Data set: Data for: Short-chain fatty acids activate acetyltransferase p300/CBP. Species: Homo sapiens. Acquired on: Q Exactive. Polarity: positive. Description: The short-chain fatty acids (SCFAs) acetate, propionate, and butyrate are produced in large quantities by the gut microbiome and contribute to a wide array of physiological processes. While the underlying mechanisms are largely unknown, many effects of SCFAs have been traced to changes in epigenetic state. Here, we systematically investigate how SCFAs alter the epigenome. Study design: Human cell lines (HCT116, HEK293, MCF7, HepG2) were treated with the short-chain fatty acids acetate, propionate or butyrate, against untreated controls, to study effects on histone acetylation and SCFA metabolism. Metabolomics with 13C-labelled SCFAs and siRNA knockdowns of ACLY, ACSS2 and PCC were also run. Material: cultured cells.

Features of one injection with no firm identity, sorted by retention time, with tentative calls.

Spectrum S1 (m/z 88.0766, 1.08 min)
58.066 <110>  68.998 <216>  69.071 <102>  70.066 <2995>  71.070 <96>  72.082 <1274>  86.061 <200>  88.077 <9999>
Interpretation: Tentative composition C4H10NO+. Estimated probability 0.75.
Peaks: m/z 70.066 C4H8N+; m/z 88.077 precursor

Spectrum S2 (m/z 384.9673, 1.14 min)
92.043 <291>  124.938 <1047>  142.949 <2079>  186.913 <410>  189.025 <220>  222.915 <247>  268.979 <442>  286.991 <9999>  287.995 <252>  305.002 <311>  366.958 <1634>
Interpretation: Losses from the precursor: H2O to 366.958, H3PO4 to 286.991.

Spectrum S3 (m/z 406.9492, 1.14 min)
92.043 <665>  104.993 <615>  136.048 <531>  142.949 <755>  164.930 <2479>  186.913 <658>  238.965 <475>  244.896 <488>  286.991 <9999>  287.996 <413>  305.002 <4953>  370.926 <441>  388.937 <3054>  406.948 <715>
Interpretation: Likely inorganic or metal-containing ion. This scan alone may not settle the call. Estimated probability 0.77.

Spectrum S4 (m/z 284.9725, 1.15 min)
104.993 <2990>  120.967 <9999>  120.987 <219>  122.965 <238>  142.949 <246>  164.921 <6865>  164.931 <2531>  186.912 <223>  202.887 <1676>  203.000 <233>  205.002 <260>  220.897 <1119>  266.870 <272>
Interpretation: Likely inorganic or metal-containing ion. Estimated probability 0.80.

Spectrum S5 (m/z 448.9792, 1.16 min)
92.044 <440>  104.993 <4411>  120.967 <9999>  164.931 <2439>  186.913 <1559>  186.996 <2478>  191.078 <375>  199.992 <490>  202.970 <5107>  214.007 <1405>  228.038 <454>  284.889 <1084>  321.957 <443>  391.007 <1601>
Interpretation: Likely inorganic or metal-containing ion. Estimated probability 0.80.

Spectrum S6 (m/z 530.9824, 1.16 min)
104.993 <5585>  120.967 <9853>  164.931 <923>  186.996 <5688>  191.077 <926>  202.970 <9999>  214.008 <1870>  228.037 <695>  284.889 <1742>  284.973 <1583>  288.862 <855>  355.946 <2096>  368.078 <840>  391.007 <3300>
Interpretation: Likely salt cluster ion: C12H18O12Na6K+. Estimated probability 0.77.

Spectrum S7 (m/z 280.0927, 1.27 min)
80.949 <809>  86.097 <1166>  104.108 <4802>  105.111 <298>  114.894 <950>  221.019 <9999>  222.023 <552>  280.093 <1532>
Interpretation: Likely Glycero-3-phosphocholine, C[N+](C)(C)CCOP(=O)([O-])OCC(O)CO (C8H20NO6P, [M+Na]+). Class: Glycerophospholipids. Estimated probability 0.85.
Structure candidates for C8H20NO6P [M+Na]+, most likely first: Glycero-3-phosphocholine, C[N+](C)(C)CCOP(=O)([O-])OCC(O)CO (85%); beta-glycerylphosphocholine, C[N+](C)(C)CCOP(=O)([O-])OC(CO)CO (3%); none of these (12%)
Peaks: m/z 86.097 C5H12N+; m/z 104.108 C5H14NO+ choline; m/z 221.019 C5H11NaO6P+ (piece *CCOP(=O)([O-])OCC(O)CO); m/z 280.093 precursor

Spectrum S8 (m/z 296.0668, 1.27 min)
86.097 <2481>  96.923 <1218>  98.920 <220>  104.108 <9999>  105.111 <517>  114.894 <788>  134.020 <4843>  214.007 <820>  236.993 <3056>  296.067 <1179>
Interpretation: Fragments with one fitting formula: 104.108 C5H14NO+, 86.097 C5H12N+.

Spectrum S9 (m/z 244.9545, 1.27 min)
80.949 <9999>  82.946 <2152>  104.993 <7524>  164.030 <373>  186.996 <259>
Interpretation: Likely inorganic or metal-containing ion. Estimated probability 0.80.

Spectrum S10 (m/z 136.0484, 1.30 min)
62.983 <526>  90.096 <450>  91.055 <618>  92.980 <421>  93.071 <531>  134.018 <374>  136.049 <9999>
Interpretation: The ion is C4H7N3NaO+. Another ion of the same compound would help confirm this.

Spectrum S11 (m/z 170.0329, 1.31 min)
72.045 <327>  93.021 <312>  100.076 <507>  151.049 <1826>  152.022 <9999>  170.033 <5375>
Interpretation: Likely Creatine, CN(CC(=O)O)C(=N)N (C4H9N3O2, [M+K]+). Another ion of the same compound would help confirm this. Estimated probability 0.73.
Peaks: m/z 152.022 C4H7KN3O+; m/z 170.033 precursor

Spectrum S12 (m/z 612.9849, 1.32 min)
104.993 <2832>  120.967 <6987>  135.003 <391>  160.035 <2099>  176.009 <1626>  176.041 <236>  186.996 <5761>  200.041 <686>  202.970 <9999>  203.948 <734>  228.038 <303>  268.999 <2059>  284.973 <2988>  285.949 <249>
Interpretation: Likely inorganic or metal-containing ion. Estimated probability 0.80.

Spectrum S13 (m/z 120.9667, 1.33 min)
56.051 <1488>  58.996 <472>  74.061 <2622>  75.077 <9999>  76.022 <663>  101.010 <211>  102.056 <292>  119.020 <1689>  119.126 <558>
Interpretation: Unassigned.

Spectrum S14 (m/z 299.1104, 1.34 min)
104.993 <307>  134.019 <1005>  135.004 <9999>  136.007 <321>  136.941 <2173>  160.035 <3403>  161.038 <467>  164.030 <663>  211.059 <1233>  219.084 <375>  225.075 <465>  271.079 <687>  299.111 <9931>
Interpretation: Tentative composition C12H20NaO7+. This scan alone may not settle the call.

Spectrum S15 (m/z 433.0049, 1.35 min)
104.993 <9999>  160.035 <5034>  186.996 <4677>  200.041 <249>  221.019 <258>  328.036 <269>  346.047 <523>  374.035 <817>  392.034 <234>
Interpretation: Likely salt cluster ion: C10H15O10Na6+. Estimated probability 0.51.
